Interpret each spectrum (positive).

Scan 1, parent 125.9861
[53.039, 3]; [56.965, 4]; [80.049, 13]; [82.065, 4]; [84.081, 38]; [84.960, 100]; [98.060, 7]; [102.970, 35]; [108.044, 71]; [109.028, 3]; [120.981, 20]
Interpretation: Likely calcium adduct ion: CaC3H4NO2+. Confidence 0.65. Observed at 2.2 min.

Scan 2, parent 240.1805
[59.049, 2]; [73.028, 14] [C3H5O2+ loss of C7H21NO3]; [89.060, 100] [C4H9O2+ loss of C6H17NO3]; [90.063, 28]; [103.075, 2]; [107.070, 8] [C4H11O3+ loss of C6H15NO2]; [133.086, 39]; [134.089, 15]; [151.097, 6] [C6H15O4+ loss of C4H11NO]; [159.068, 12]; [160.079, 2]; [177.112, 5] [C8H17O4+ loss of C2H9NO]; [184.969, 4]; [195.122, 80] [C8H19O5+ loss of C2H7N]
Interpretation: Tentatively 3,6,9,12-Tetraoxatetradecan-1-ol, CCOCCOCCOCCOCCO or a related isomer (C10H22O5, [M+NH4]+). Class: Organooxygen compounds. Confidence 0.52. Observed at 2.1 min.
Chance of each structure for C10H22O5 [M+NH4]+: 3,6,9,12-Tetraoxatetradecan-1-ol, CCOCCOCCOCCOCCO (44%); something else (56%)

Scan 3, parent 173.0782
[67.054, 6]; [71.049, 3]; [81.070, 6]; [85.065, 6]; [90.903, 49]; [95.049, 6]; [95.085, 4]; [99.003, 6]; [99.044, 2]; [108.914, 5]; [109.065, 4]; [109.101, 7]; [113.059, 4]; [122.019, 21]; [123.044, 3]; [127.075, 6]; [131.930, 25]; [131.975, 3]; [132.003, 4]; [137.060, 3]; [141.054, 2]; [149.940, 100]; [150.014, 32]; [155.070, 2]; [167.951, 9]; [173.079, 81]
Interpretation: Tentative composition C6H14NaO4+. Much of the strong signal is not assigned to this ion. Observed at 2.2 min.

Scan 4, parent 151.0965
[67.054, 3]; [79.054, 3]; [81.070, 3]; [89.060, 100] [C4H9O2+ loss of C2H6O2]; [91.054, 4]; [93.070, 2]; [95.049, 5]; [95.086, 7]; [100.024, 4]; [105.003, 4]; [105.070, 6]; [107.049, 4]; [107.070, 4] [C4H11O3+ loss of C2H4O]; [107.085, 5]; [109.065, 3]; [123.080, 15]; [128.019, 10]; [133.065, 3]; [134.060, 2]; [135.044, 3]; [146.030, 3]; [151.099, 3]
Interpretation: Tentatively Triethylene glycol, OCCOCCOCCO (C6H14O4, [M+H]+). Class: Organooxygen compounds. Confidence 0.55. Observed at 2.1 min.
Chance of each structure for C6H14O4 [M+H]+: Triethylene glycol, OCCOCCOCCO (55%); something else (45%)

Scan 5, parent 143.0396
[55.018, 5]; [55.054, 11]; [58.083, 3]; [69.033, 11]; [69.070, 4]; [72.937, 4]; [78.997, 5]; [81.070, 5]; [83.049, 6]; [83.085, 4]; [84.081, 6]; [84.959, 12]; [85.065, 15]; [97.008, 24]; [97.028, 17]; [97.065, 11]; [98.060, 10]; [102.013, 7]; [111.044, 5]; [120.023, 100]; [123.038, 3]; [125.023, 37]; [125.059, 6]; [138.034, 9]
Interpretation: Fragments with one fitting formula: 98.060 C5H8NO+, 97.065 C6H9O+, 81.070 C6H9+, 69.033 C4H5O+. Observed at 2.2 min.

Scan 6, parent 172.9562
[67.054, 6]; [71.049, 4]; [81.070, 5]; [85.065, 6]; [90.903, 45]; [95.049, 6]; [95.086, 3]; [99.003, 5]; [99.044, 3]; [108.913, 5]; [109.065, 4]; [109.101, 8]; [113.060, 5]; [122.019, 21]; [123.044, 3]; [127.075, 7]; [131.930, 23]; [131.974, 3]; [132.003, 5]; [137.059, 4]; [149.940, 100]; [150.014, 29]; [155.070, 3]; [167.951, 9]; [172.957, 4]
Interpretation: Likely iron adduct ion: FeC4H6N2Cl+. Confidence 0.88. Observed at 2.2 min.

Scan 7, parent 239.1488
[68.996, 2]; [89.060, 100] [C4H9O2+ (*CCOCCO)]; [94.029, 2]; [107.070, 3]; [133.086, 31] [C6H13O3+ (*CCOCCOCCO)]; [151.096, 3]; [177.112, 3]; [239.147, 5] [C10H23O6+ precursor]
Interpretation: Likely pentaethylene glycol, OCCOCCOCCOCCOCCO (C10H22O6, [M+H]+). Class: Organooxygen compounds. Confidence 0.90. Observed at 2.2 min.
Chance of each structure for C10H22O6 [M+H]+: pentaethylene glycol, OCCOCCOCCOCCOCCO (90%); something else (10%)

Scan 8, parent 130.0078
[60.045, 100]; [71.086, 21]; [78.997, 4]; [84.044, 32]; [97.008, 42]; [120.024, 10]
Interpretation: Unassigned. Observed at 2.1 min.

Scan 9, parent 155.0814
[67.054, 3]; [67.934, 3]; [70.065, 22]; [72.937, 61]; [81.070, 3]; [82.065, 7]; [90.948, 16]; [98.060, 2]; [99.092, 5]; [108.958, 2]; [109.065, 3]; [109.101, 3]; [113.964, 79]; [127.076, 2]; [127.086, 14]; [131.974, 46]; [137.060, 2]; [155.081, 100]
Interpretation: Composition C7H11N2O2+; not identified further. Much of the strong signal is not assigned to this ion. Observed at 2.2 min.

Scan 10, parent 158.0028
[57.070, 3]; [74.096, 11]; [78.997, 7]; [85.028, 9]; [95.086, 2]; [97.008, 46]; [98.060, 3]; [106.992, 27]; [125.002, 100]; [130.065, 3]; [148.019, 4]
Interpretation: Fragments with one fitting formula: 85.028 C4H5O2+. Observed at 2.2 min.

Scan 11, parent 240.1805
[62.033, 2]; [73.028, 16] [C3H5O2+ loss of C7H21NO3]; [74.008, 2]; [81.033, 2]; [89.060, 100] [C4H9O2+ loss of C6H17NO3]; [90.063, 34]; [107.070, 11] [C4H11O3+ loss of C6H15NO2]; [133.086, 42]; [134.089, 16]; [151.097, 10] [C6H15O4+ loss of C4H11NO]; [158.060, 2]; [159.068, 19]; [174.984, 2]; [177.112, 7] [C8H17O4+ loss of C2H9NO]; [181.076, 2]; [184.969, 7]; [195.123, 84] [C8H19O5+ loss of C2H7N]
Interpretation: Tentatively 3,6,9,12-Tetraoxatetradecan-1-ol, CCOCCOCCOCCOCCO or a related isomer (C10H22O5, [M+NH4]+). Class: Organooxygen compounds. Confidence 0.52. Observed at 2.2 min.
Chance of each structure for C10H22O5 [M+NH4]+: 3,6,9,12-Tetraoxatetradecan-1-ol, CCOCCOCCOCCOCCO (44%); something else (56%)

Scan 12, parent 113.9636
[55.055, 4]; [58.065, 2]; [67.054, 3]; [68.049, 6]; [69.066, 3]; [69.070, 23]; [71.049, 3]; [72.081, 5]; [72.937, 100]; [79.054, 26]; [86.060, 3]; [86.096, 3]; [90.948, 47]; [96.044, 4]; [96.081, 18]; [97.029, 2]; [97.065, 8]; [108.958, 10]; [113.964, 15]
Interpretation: Likely iron adduct ion: FeC2H4NO+. Confidence 0.97. Observed at 2.2 min.

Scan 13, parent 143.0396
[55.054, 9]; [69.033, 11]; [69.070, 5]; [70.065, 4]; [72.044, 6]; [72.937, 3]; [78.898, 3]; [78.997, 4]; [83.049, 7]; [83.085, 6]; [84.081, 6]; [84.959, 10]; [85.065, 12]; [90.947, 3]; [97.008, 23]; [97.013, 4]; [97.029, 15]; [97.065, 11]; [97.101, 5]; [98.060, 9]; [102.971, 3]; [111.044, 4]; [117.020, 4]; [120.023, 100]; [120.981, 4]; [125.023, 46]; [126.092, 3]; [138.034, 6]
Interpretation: Fragments with one fitting formula: 98.060 C5H8NO+, 97.065 C6H9O+, 72.044 C3H6NO+, 69.033 C4H5O+. Observed at 2.3 min.

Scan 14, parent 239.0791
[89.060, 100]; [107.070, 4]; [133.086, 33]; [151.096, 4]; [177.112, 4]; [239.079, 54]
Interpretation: Tentatively N-Acetyl-beta-oxotryptamine, CC(=O)NCC(=O)c1c[nH]c2ccccc12 (C12H12N2O2, [M+Na]+). Class: Indoles and derivatives. This ion alone may not settle the call. Confidence 0.65. Observed at 2.1 min.

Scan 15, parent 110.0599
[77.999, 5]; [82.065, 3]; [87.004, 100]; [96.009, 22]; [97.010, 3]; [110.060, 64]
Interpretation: Tentative composition C6H8NO+. Much of the strong signal is not assigned to this ion. Observed at 2.2 min.

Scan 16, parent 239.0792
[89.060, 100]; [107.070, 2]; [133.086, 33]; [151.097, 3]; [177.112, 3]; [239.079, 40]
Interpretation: Tentatively N-Acetyl-beta-oxotryptamine, CC(=O)NCC(=O)c1c[nH]c2ccccc12 (C12H12N2O2, [M+Na]+). Class: Indoles and derivatives. This ion alone may not settle the call. Confidence 0.65. Observed at 2.2 min.

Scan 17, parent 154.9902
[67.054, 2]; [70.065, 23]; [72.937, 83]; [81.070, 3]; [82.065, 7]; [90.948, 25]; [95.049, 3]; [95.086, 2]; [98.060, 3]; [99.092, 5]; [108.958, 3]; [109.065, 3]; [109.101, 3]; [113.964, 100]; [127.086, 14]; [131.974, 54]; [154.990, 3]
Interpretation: Likely inorganic or metal-containing ion. Confidence 0.80. Observed at 2.2 min.

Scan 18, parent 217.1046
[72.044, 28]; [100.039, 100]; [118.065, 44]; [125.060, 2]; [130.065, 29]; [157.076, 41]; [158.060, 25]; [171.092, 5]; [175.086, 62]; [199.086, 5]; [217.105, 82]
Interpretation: Fragments with one fitting formula: 118.065 C8H8N+, 72.044 C3H6NO+. Observed at 2.2 min.

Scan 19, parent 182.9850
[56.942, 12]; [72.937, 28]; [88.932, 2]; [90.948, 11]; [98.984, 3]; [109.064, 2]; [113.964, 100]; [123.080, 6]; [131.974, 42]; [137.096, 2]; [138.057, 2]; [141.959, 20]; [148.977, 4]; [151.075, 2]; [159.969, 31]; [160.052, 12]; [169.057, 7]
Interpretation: Likely inorganic or metal-containing ion. Confidence 0.80. Observed at 2.2 min.

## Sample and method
Source given for the study: community of bacterial strains
MS platform: Q Exactive Plus
Extract: ethyl acetate
Setting: sponge inner cup
Method: Q Exactive Plus, C18, positive mode
Material: bacterial culture ethyl acetate extract
Medium: marine broth
Dataset: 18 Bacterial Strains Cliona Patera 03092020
Keywords: bacteria, marine, cliona patera
